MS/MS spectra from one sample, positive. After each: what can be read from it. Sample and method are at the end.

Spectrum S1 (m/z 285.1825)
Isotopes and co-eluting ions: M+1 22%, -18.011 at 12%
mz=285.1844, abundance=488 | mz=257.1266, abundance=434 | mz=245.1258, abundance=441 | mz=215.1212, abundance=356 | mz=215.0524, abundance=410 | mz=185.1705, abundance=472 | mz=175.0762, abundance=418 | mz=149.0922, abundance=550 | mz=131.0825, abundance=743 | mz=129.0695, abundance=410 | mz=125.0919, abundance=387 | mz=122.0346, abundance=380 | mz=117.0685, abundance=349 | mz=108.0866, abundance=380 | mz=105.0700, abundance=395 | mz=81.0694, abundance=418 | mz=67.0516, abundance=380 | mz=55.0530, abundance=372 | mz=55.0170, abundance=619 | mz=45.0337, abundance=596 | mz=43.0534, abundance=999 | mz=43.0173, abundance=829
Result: Ion formula probably C19H25O2+. Some main peaks are unassigned, so the spectrum may be mixed. RT 8.4 min. CE 20.

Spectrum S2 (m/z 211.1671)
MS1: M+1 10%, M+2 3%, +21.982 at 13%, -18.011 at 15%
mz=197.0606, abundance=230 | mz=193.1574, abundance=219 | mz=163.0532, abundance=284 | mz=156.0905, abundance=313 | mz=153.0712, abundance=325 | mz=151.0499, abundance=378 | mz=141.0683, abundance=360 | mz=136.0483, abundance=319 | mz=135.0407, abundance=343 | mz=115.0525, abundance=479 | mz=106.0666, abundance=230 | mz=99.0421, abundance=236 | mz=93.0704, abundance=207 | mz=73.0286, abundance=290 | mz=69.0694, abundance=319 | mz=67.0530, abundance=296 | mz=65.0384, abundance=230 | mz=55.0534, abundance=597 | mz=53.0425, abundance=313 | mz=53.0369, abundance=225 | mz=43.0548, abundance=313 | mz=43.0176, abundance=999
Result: Composition C13H23O2+; not identified further. Some main peaks are unassigned, so the spectrum may be mixed. RT 8.4 min. CE 20.

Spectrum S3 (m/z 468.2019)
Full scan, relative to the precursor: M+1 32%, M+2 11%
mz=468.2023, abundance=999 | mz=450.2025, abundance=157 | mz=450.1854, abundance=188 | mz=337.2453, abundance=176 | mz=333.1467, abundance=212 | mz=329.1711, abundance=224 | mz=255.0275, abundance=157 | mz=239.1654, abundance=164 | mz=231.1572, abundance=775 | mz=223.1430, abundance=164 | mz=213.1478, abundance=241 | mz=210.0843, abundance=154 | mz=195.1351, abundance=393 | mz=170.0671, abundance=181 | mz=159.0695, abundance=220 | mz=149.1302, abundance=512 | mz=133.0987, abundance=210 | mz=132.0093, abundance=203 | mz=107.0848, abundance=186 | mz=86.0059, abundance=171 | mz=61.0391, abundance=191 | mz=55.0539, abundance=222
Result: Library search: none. No formula scored well. Small ions: 107.0848 C8H11+, 55.0539 C4H7+. RT 8.4 min. CE 20.

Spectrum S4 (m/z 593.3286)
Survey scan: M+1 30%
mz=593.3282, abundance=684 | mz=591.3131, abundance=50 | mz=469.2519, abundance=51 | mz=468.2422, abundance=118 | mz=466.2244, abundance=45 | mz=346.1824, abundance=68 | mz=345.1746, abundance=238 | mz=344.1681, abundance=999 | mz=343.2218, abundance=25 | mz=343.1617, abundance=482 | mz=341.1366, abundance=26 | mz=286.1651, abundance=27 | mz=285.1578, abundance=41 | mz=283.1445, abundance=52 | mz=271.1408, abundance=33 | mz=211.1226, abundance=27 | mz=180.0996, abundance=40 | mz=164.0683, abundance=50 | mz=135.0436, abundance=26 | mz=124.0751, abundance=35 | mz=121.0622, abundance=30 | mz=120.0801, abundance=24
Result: C33H45N4O6+; most likely C33H44N4O6 as [M+H]+. No structure assigned. RT 8.4 min. CE 20.

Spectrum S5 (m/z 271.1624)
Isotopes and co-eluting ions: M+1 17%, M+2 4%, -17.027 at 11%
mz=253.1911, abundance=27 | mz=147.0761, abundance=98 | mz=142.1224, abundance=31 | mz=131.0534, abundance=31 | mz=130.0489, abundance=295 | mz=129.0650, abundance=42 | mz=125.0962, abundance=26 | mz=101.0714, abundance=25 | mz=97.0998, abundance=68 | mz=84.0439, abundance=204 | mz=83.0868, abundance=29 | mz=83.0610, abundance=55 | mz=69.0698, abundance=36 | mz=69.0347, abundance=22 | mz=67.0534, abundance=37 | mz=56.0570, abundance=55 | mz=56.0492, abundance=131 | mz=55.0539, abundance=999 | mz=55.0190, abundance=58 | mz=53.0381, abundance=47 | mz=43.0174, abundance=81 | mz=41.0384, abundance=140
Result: Tentatively the lipid FA 8:1 amide of glutamine (C13H22N2O4, [M+H]+). (p = 0.54). RT 8.5 min. CE 20.
Peaks: 41.0384 C3H5+; 43.0174 C2H3O+; 53.0381 C4H5+; 55.0539 C4H7+; 56.0492 C3H6N+; 84.0439 C4H6NO+ (C9H17NO3 lost); 97.0998 C7H13+ (C6H10N2O4 lost); 129.0650 C5H9N2O2+ (C8H14O2 lost); 130.0489 C5H8NO3+ (C8H15NO lost); 147.0761 C5H11N2O3+ (C8H12O lost)

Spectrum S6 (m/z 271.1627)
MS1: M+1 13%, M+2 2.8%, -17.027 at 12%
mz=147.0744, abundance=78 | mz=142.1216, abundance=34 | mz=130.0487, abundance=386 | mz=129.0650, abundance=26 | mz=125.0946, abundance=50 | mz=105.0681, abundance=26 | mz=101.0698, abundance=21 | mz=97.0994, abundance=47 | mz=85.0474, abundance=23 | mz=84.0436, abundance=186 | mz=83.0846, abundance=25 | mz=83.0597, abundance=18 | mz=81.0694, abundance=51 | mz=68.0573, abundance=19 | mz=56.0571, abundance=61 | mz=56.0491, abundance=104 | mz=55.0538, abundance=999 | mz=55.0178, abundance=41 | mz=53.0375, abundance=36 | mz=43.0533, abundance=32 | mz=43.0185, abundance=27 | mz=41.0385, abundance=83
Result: Tentatively the lipid FA 8:1 amide of glutamine (C13H22N2O4, [M+H]+). (p = 0.53). RT 8.5 min. CE 20.
Peaks: 41.0385 C3H5+; 55.0178 C3H3O+; 55.0538 C4H7+; 56.0491 C3H6N+; 81.0694 C6H9+ (C7H14N2O4 lost); 84.0436 C4H6NO+ (C9H17NO3 lost); 125.0946 C8H13O+ (C5H10N2O3 lost); 130.0487 C5H8NO3+ (C8H15NO lost); 147.0744 C5H11N2O3+ (C8H12O lost)

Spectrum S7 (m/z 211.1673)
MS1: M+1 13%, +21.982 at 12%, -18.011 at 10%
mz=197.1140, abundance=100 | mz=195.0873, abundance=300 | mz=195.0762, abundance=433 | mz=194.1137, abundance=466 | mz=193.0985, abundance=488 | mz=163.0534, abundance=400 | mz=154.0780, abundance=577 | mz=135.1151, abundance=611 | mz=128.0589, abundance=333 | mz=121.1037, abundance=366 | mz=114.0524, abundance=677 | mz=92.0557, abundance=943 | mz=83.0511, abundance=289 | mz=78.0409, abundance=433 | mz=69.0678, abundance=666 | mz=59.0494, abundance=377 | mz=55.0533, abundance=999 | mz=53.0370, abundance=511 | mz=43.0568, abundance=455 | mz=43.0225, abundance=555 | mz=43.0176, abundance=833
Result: Composition C13H23O2+; not identified further. Some main peaks are unassigned, so the spectrum may be mixed. RT 8.4 min. CE 20.

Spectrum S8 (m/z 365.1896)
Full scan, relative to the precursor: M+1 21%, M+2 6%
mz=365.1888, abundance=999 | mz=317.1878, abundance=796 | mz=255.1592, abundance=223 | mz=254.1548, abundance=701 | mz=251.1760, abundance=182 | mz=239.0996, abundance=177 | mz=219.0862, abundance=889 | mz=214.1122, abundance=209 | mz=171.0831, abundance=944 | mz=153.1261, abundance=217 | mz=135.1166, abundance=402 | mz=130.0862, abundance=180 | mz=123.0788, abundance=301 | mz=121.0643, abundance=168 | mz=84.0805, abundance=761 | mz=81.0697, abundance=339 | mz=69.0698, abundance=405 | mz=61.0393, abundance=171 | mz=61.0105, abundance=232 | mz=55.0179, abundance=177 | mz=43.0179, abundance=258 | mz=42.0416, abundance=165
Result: C16H33N2O3S2+; most likely C16H32N2O3S2 as [M+H]+. No structure assigned. This scan alone may not settle the call. (p = 0.72). RT 8.4 min. CE 20.
Peaks: 43.0179 C2H3O+; 55.0179 C3H3O+; 61.0105 C2H5S+; 69.0698 C5H9+; 81.0697 C6H9+; 84.0805 C5H10N+; 121.0643 C8H9O+; 123.0788 C8H11O+; 130.0862 C6H12NO2+; 135.1166 C10H15+; 153.1261 C10H17O+; 171.0831 C9H15OS+ (C7H18N2O2S lost); 219.0862 C10H19OS2+ (C6H14N2O2 lost); 251.1760 C11H27N2O2S+ (C5H6OS lost); 254.1548 C14H24NOS+ (C2H9NO2S lost); 317.1878 C15H29N2O3S+ (CH4S lost); 365.1888 C16H33N2O3S2+ (precursor)
Ranked candidates for C16H32N2O3S2 [M+H]+: 13% CSCCC(CCCCC(=O)NCCCCC(N)C(=O)O)SC (in silico); 87% something else

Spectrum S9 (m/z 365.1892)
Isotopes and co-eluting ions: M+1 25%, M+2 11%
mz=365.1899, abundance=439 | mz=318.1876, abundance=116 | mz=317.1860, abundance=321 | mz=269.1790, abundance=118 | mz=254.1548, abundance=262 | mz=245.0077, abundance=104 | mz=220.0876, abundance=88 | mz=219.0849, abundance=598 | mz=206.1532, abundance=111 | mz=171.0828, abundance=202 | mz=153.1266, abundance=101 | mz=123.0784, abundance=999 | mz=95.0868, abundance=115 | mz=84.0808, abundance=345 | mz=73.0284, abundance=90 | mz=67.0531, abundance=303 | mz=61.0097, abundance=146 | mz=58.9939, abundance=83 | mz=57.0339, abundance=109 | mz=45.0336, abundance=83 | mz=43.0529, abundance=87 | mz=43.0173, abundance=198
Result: C16H33N2O3S2+; most likely C16H32N2O3S2 as [M+H]+. No structure assigned. This scan alone may not settle the call. (p = 0.72). RT 8.5 min. CE 20.
Peaks: 43.0173 C2H3O+; 43.0529 C3H7+; 45.0336 C2H5O+; 57.0339 C3H5O+; 58.9939 C2H3S+; 61.0097 C2H5S+; 67.0531 C5H7+; 73.0284 C3H5O2+; 84.0808 C5H10N+; 153.1266 C10H17O+; 171.0828 C9H15OS+ (C7H18N2O2S lost); 206.1532 C13H20NO+ (C3H13NO2S2 lost); 219.0849 C10H19OS2+ (C6H14N2O2 lost); 254.1548 C14H24NOS+ (C2H9NO2S lost); 317.1860 C15H29N2O3S+ (CH4S lost); 365.1899 C16H33N2O3S2+ (precursor)
Ranked candidates for C16H32N2O3S2 [M+H]+: 13% CSCCC(CCCCC(=O)NCCCCC(N)C(=O)O)SC (in silico); 87% something else

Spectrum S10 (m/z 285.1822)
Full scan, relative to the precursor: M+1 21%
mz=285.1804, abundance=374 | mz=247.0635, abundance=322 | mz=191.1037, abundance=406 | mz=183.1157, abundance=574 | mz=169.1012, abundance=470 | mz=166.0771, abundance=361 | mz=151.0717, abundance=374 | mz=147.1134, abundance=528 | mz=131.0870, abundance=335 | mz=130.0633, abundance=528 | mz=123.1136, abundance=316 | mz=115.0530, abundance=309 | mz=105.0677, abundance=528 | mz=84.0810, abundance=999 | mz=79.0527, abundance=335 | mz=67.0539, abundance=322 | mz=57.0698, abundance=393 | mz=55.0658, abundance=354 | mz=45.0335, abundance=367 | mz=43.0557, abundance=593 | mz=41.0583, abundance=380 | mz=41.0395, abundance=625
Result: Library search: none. No formula scored well. Small ions: 115.0530 C9H7+, 67.0539 C5H7+, 57.0698 C4H9+, 45.0335 C2H5O+. RT 8.5 min. CE 20.

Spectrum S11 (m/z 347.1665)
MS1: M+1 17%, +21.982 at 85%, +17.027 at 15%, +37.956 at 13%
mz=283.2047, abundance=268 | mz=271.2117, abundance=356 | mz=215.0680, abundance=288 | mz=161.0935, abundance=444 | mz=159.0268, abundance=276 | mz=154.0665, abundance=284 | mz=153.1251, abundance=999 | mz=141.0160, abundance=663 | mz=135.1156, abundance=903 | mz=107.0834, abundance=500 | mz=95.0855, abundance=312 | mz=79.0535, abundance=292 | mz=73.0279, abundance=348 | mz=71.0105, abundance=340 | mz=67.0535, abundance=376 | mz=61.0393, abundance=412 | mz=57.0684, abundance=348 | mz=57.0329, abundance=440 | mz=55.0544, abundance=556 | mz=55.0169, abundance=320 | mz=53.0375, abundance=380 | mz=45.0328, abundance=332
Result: Ion formula probably C16H27O8+. Some main peaks are unassigned, so the spectrum may be mixed. RT 8.4 min. CE 20.

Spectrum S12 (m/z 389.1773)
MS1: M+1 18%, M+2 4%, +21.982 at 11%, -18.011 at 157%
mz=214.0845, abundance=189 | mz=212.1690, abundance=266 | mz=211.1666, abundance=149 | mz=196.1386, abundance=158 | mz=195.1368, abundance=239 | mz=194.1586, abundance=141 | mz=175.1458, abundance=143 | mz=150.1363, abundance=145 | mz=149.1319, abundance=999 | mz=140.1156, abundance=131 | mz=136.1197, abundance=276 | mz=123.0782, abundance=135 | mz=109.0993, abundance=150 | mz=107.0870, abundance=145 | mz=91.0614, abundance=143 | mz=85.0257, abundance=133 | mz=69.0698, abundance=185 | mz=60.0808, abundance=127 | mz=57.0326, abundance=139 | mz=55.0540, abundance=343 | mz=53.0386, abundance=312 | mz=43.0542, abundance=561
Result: Ion formula probably C18H29O9+. RT 8.4 min. CE 20.

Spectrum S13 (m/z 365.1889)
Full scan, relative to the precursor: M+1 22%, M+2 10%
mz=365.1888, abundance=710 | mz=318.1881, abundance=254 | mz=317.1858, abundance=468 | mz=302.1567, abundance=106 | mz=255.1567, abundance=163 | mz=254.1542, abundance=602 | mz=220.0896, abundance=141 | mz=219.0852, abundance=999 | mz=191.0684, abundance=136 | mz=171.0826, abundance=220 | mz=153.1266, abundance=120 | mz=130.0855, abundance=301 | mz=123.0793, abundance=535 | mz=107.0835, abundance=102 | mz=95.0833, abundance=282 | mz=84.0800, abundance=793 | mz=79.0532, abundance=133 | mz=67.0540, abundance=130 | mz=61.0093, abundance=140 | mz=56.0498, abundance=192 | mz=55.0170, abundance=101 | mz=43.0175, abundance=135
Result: C16H33N2O3S2+; most likely C16H32N2O3S2 as [M+H]+. No structure assigned. (p = 0.73). RT 8.5 min. CE 20.
Peaks: 43.0175 C2H3O+; 55.0170 C3H3O+; 56.0498 C3H6N+; 61.0093 C2H5S+; 67.0540 C5H7+; 79.0532 C6H7+; 84.0800 C5H10N+; 123.0793 C8H11O+; 130.0855 C6H12NO2+; 153.1266 C10H17O+; 171.0826 C9H15OS+ (C7H18N2O2S lost); 191.0684 C11H11O3+ (C5H22N2S2 lost); 219.0852 C10H19OS2+ (C6H14N2O2 lost); 365.1888 C16H33N2O3S2+ (precursor)
Ranked candidates for C16H32N2O3S2 [M+H]+: 18% CSCCC(CCCCC(=O)NCCCCC(N)C(=O)O)SC (in silico); 82% something else

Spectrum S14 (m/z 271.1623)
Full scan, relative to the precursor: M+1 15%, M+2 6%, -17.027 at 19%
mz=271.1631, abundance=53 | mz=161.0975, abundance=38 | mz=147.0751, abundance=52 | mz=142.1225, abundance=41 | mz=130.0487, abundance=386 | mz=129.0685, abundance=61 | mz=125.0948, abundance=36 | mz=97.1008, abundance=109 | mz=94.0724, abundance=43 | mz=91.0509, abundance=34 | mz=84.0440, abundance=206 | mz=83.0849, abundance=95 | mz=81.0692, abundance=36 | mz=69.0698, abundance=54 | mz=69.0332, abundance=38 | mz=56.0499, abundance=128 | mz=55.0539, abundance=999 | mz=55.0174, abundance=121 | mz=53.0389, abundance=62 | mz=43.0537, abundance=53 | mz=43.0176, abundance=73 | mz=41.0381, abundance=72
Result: Tentatively the lipid FA 8:1 amide of glutamine (C13H22N2O4, [M+H]+). (p = 0.52). RT 8.4 min. CE 20.
Peaks: 41.0381 C3H5+; 43.0176 C2H3O+; 43.0537 C3H7+; 53.0389 C4H5+; 55.0174 C3H3O+; 55.0539 C4H7+; 56.0499 C3H6N+; 69.0698 C5H9+; 83.0849 C6H11+ (C7H12N2O4 lost); 84.0440 C4H6NO+ (C9H17NO3 lost); 97.1008 C7H13+ (C6H10N2O4 lost); 129.0685 C10H9+ (C3H14N2O4 lost); 130.0487 C5H8NO3+ (C8H15NO lost); 142.1225 C8H16NO+ (C5H7NO3 lost); 147.0751 C5H11N2O3+ (C8H12O lost); 271.1631 C13H23N2O4+ (precursor)

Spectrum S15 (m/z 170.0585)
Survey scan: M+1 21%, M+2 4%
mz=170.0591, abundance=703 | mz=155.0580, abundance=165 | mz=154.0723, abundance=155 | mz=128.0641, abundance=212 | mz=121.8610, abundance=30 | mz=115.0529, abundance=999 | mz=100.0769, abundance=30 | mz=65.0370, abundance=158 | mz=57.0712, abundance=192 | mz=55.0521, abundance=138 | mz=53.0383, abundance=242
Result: Ion formula probably C11H8NO+. RT 8.4 min. CE 20.

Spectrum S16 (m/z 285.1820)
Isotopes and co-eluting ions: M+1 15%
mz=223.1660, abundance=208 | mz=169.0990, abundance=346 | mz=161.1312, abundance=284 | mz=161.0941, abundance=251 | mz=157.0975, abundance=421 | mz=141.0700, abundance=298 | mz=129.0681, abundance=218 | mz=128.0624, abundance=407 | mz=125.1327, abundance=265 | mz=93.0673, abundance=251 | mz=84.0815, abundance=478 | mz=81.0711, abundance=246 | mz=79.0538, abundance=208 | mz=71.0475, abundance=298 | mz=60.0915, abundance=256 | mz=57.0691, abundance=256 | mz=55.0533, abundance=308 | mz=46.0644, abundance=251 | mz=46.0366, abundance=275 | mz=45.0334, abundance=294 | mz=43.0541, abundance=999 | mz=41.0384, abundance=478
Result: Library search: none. No formula scored well. Small ions: 161.1312 C12H17+, 79.0538 C6H7+, 57.0691 C4H9+, 55.0533 C4H7+, 46.0644 C2H8N+, 45.0334 C2H5O+, 43.0541 C3H7+, 41.0384 C3H5+. RT 8.4 min. CE 20.

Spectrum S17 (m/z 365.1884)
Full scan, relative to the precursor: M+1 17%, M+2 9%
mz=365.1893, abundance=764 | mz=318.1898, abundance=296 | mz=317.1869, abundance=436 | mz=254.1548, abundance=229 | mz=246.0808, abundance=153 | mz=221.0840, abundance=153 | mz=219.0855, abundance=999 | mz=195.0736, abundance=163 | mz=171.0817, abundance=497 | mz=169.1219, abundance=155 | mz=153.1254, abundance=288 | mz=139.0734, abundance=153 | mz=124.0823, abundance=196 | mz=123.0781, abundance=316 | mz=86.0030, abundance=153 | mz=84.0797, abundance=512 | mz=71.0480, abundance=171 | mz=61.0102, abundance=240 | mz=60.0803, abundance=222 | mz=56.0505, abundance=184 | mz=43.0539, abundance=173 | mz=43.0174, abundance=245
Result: C16H33N2O3S2+; most likely C16H32N2O3S2 as [M+H]+. No structure assigned. This scan alone may not settle the call. (p = 0.72). RT 8.4 min. CE 20.
Peaks: 43.0174 C2H3O+; 43.0539 C3H7+; 60.0803 C3H10N+; 61.0102 C2H5S+; 71.0480 C4H7O+; 84.0797 C5H10N+; 139.0734 C8H11O2+; 153.1254 C10H17O+; 169.1219 C10H17O2+ (C6H16N2OS2 lost); 171.0817 C9H15OS+ (C7H18N2O2S lost); 219.0855 C10H19OS2+ (C6H14N2O2 lost); 254.1548 C14H24NOS+ (C2H9NO2S lost); 317.1869 C15H29N2O3S+ (CH4S lost); 365.1893 C16H33N2O3S2+ (precursor)
Ranked candidates for C16H32N2O3S2 [M+H]+: 13% CSCCC(CCCCC(=O)NCCCCC(N)C(=O)O)SC (in silico); 87% something else

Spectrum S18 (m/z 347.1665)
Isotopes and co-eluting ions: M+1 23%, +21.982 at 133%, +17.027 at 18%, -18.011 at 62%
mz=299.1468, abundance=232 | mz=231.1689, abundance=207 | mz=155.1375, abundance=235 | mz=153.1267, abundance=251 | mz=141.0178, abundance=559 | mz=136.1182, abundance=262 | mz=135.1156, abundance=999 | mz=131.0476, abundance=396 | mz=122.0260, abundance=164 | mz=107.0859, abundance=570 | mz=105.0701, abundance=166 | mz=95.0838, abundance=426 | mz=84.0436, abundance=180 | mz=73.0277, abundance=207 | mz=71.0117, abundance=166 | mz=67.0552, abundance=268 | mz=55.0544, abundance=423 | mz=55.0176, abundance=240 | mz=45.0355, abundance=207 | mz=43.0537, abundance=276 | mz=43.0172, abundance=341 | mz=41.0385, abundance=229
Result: Ion formula probably C16H27O8+. (p = 0.81). RT 8.4 min. CE 20.
Peaks: 41.0385 C3H5+; 43.0172 C2H3O+; 43.0537 C3H7+; 55.0176 C3H3O+; 55.0544 C4H7+; 71.0117 C3H3O2+; 73.0277 C3H5O2+; 131.0476 C9H7O+; 135.1156 C10H15+; 141.0178 C6H5O4+; 153.1267 C10H17O+ (C6H10O7 lost); 299.1468 C15H23O6+ (CH4O2 lost)

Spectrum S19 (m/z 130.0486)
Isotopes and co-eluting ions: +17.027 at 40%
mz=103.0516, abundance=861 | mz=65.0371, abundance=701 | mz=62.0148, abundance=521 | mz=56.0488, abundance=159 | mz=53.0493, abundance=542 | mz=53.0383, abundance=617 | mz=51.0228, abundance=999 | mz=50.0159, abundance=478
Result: Composition C5H8NO3+; not identified further. RT 8.5 min. CE 20.

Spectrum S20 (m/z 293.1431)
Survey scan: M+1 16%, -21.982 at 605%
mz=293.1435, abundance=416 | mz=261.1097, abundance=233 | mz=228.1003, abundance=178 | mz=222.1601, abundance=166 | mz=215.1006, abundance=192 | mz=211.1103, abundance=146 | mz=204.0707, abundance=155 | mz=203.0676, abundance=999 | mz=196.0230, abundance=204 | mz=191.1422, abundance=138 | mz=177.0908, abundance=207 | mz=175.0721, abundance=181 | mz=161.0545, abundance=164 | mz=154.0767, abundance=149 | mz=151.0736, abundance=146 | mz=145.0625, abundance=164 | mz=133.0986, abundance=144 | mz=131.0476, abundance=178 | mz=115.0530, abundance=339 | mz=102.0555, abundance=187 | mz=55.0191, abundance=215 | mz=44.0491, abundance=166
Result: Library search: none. No formula scored well. Small ions: 44.0491 C2H6N+. RT 8.5 min. CE 20.

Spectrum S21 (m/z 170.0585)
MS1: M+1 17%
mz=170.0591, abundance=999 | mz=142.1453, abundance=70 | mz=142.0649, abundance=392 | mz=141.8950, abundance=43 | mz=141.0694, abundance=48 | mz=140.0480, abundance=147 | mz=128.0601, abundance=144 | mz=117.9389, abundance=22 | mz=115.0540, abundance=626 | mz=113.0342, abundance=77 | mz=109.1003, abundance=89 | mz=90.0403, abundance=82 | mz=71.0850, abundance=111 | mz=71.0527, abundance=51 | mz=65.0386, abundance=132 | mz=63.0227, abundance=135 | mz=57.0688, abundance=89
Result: C11H8NO+; most likely C11H7NO as [M+H]+. No structure assigned. (p = 0.88). RT 8.4 min. CE 20.
Peaks: 63.0227 C5H3+ (C6H5NO lost); 65.0386 C5H5+ (C6H3NO lost); 115.0540 C9H7+ (C2HNO lost); 140.0480 C10H6N+ (CH2O lost); 142.0649 C10H8N+ (CO lost); 170.0591 C11H8NO+ (precursor)

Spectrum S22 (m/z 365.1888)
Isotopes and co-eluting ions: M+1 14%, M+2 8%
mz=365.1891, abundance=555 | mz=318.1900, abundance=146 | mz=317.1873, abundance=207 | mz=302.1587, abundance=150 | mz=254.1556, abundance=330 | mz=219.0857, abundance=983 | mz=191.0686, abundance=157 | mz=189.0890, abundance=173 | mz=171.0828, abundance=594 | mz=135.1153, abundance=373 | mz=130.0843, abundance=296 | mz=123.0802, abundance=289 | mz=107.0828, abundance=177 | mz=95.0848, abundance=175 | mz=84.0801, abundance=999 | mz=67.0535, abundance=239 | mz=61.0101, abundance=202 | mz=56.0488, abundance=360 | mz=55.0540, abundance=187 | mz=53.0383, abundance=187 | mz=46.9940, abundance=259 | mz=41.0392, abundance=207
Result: C16H33N2O3S2+; most likely C16H32N2O3S2 as [M+H]+. No structure assigned. This scan alone may not settle the call. (p = 0.72). RT 8.4 min. CE 20.
Peaks: 41.0392 C3H5+; 46.9940 CH3S+; 53.0383 C4H5+; 55.0540 C4H7+; 56.0488 C3H6N+; 61.0101 C2H5S+; 67.0535 C5H7+; 84.0801 C5H10N+; 95.0848 C7H11+; 123.0802 C8H11O+; 130.0843 C6H12NO2+; 135.1153 C10H15+; 171.0828 C9H15OS+ (C7H18N2O2S lost); 189.0890 C12H13O2+ (C4H20N2OS2 lost); 191.0686 C11H11O3+ (C5H22N2S2 lost); 219.0857 C10H19OS2+ (C6H14N2O2 lost); 254.1556 C14H24NOS+ (C2H9NO2S lost); 302.1587 C15H28NOS2+ (CH5NO2 lost); 317.1873 C15H29N2O3S+ (CH4S lost); 365.1891 C16H33N2O3S2+ (precursor)
Ranked candidates for C16H32N2O3S2 [M+H]+: 13% CSCCC(CCCCC(=O)NCCCCC(N)C(=O)O)SC (in silico); 87% something else

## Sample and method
Species: Homo sapiens
Acquired on: Bruker TIMS tof MS
Extract: FASP residue (concentrate)
Material: urine
Sample metadata: chromatography: Reversed phase; Bruker Intensity Solo 1.8 C18-2 (2.1 × 100 mm 1.8 μm 90 Å)
Dataset: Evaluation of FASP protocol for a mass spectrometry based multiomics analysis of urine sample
